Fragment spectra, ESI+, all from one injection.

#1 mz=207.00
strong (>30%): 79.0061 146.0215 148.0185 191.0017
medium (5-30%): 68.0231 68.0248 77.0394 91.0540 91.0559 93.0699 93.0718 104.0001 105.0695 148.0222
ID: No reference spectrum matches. Formula: undetermined. Retention 10.7 min.

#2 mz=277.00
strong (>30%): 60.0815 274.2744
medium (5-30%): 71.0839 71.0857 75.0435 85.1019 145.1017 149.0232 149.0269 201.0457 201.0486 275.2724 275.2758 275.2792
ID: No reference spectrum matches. Formula: undetermined. Low-mass fragments fit 149.0232 C8H5O3+, 71.0857 C5H11+. Retention 12.1 min.

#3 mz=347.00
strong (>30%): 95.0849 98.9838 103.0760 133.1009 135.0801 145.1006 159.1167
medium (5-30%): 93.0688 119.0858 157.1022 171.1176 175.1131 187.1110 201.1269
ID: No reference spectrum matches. Formula: undetermined. Low-mass fragments fit 119.0858 C9H11+. Retention 12.9 min.

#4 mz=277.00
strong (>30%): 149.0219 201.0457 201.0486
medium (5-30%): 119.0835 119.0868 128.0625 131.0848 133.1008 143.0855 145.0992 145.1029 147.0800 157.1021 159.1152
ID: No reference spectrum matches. Formula: undetermined. Retention 12.6 min.

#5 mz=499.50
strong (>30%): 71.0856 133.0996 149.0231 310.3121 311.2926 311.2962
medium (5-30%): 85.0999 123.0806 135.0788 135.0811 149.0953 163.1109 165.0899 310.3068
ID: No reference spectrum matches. Formula: undetermined. Low-mass fragments fit 149.0231 C8H5O3+, 123.0806 C8H11O+, 71.0856 C5H11+. Retention 13.2 min.

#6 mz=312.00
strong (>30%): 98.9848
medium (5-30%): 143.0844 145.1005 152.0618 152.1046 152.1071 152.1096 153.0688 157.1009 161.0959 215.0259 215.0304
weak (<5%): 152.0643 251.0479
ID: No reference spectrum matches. Formula: undetermined. Retention 10.0 min.

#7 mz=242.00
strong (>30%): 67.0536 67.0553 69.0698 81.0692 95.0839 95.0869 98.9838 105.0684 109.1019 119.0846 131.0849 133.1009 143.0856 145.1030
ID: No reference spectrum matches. Formula: undetermined. Retention 13.2 min.

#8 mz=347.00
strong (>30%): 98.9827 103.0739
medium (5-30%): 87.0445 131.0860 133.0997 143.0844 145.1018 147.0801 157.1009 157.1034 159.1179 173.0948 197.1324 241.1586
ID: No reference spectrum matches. Formula: undetermined. Low-mass fragments fit 131.0860 C10H11+, 87.0445 C4H7O2+. Retention 10.4 min.

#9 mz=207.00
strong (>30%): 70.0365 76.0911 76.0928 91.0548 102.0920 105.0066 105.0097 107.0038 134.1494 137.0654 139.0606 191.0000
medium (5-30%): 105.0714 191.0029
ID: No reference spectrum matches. Formula: undetermined. Retention 10.2 min.

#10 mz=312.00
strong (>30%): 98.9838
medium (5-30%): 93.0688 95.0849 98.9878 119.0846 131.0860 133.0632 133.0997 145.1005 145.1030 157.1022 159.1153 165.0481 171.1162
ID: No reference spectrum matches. Formula: undetermined. Retention 13.2 min.

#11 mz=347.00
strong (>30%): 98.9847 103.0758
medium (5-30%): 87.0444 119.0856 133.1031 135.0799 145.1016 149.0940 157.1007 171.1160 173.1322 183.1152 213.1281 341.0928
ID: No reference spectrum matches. Formula: undetermined. Low-mass fragments fit 119.0856 C9H11+, 103.0758 C5H11O2+, 87.0444 C4H7O2+. Retention 11.7 min.

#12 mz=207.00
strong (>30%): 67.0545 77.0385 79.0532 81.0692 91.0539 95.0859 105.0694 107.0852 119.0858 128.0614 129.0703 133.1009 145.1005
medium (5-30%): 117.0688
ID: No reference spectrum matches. Formula: undetermined. Retention 13.0 min.

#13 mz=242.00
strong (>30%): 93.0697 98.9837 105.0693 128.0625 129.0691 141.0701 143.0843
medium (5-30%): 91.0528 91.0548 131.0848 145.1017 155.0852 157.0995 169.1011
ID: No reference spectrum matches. Formula: undetermined. Retention 10.7 min.

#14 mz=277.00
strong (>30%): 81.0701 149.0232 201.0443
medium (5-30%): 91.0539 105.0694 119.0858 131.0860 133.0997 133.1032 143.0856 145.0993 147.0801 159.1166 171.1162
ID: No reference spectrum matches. Formula: undetermined. Low-mass fragments fit 149.0232 C8H5O3+, 91.0539 C7H7+. Retention 11.2 min.

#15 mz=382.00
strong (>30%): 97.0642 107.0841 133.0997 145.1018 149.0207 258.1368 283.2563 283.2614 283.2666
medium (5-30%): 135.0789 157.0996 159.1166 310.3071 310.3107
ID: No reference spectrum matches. Formula: undetermined. Retention 13.1 min.

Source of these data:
Study organism: Water
Preparation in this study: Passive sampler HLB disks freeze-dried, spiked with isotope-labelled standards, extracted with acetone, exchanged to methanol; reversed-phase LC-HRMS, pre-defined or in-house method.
Material: drinking water passive sampler extract
Method: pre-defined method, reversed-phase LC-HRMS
